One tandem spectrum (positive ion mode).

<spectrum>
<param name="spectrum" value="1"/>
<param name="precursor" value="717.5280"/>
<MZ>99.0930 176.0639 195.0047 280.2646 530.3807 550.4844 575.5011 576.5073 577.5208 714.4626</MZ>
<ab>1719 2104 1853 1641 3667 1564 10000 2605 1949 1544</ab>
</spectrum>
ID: A weak lead: PE 34:2, C39H74NO8P, [M+H]+. The selected precursor is its M+1 isotope peak. Estimated probability 0.59. Retention 11.8 min.

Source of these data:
Species named by the depositors: Homo sapiens
Acquired on: maXis
Study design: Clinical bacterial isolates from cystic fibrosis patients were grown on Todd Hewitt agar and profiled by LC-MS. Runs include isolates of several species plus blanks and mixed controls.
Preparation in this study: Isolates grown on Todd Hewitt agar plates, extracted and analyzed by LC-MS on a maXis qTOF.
Medium: Todd Hewitt agar
Material: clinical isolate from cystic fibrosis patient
Data set: CF Strains Todd Hewitt Agar
Repository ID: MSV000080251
